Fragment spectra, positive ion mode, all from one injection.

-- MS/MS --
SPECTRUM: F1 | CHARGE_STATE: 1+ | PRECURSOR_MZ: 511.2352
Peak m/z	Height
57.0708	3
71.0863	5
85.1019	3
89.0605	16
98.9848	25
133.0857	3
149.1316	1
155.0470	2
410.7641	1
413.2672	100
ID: C24H40NaO8S+; most likely C24H40O8S as [M+Na]+. No structure assigned. Likely class: Steroids and steroid derivatives. Elutes at 17.2 min.
Annotated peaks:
413.2672 = C24H38NaO4+
89.0605 = C4H9O2+
71.0863 = C5H11+

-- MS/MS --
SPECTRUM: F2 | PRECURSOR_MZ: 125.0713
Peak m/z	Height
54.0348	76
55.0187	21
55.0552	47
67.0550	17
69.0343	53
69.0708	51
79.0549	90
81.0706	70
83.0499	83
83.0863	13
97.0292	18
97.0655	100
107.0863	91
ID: C6H9N2O+; most likely C6H8N2O as [M+H]+. No structure assigned. Elutes at 16.4 min.

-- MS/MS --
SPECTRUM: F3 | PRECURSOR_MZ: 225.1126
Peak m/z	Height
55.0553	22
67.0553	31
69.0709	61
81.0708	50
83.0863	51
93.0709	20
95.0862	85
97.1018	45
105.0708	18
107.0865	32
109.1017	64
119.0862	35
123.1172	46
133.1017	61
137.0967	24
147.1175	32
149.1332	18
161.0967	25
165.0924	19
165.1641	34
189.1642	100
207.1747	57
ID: C12H17O4+; most likely C12H16O4 as [M+H]+. No structure assigned. Elutes at 17.7 min.
Annotated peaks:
165.0924 = C10H13O2+
161.0967 = C11H13O+
147.1175 = C11H15+
137.0967 = C9H13O+
133.1017 = C10H13+
123.1172 = C9H15+
119.0862 = C9H11+
109.1017 = C8H13+
107.0865 = C8H11+
105.0708 = C8H9+
97.1018 = C7H13+
95.0862 = C7H11+
93.0709 = C7H9+
83.0863 = C6H11+
81.0708 = C6H9+
69.0709 = C5H9+
67.0553 = C5H7+
55.0553 = C4H7+

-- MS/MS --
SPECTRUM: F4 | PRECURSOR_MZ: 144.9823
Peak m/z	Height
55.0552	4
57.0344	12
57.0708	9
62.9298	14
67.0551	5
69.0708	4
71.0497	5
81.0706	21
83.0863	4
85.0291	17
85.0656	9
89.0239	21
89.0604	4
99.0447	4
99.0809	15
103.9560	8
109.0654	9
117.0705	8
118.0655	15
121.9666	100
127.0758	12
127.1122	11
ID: Unassigned. Elutes at 16.3 min.

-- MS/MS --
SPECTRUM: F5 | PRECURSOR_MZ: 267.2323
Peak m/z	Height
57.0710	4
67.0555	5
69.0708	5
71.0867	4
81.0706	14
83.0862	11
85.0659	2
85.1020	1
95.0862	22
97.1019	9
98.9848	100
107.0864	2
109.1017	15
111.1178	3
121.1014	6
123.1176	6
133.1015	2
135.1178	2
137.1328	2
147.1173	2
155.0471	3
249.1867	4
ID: C17H31O2+; most likely C17H30O2 as [M+H]+. No structure assigned. Some main peaks are unassigned, so the spectrum may be mixed. Elutes at 17.1 min.

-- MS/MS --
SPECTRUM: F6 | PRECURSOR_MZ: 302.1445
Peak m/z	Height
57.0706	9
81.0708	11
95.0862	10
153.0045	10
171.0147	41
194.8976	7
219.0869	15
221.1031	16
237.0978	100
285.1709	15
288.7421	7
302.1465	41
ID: By mass alone: 95.0862 C7H11+, 81.0708 C6H9+, 57.0706 C4H9+. Elutes at 18.2 min.

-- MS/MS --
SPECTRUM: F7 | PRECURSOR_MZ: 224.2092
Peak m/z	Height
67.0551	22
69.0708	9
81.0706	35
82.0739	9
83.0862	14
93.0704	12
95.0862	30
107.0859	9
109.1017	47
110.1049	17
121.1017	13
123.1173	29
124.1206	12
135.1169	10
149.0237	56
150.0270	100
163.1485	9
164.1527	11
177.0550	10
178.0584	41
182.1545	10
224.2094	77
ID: Composition C15H27O+; not identified further. The selected precursor is its M+1 isotope peak. Elutes at 15.0 min.

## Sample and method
Species: Mus musculus
MS platform: Q-Exactive
Study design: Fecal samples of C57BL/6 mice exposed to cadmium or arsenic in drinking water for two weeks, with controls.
Run details: method: nanoLC Q-Exactive positive DDA; strain: C57BL/6; medium: drinking water; material: feces; time: 2 weeks exposure
Title: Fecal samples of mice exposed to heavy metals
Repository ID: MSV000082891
